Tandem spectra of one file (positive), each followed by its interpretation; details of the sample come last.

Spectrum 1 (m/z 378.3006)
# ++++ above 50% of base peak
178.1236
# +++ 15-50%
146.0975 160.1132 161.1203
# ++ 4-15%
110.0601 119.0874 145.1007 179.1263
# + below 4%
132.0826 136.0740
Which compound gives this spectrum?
Ion formula probably C23H40NO3+. Elutes at 501 s.
Peak assignments: 178.1236 = C11H16NO+ | 161.1203 = C11H15N+• | 160.1132 = C11H14N+ | 146.0975 = C10H12N+ | 110.0601 = C6H8NO+

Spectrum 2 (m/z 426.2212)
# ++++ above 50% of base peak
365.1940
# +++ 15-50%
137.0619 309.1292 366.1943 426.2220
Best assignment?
Ion formula probably C24H32N3O2S+. Elutes at 520 s.

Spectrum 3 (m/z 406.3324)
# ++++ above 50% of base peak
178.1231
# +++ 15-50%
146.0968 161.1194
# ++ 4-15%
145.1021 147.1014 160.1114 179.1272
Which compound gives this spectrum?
Likely formula C25H43NO3 ([M+H]+, ion C25H44NO3+). Elutes at 545 s.
Peak assignments: 178.1231 = C11H16NO+ | 146.0968 = C10H12N+ | 145.1021 = C11H13+

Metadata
Source given for the study: food metagenome
Mass spectrometer: maXis
Preparation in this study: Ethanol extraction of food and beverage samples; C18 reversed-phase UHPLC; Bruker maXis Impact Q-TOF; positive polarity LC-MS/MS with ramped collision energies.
Material: food and beverage
Method: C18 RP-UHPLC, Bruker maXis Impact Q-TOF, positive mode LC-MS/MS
Extract: ethanol
Project: Global Foodomics dataset 3500
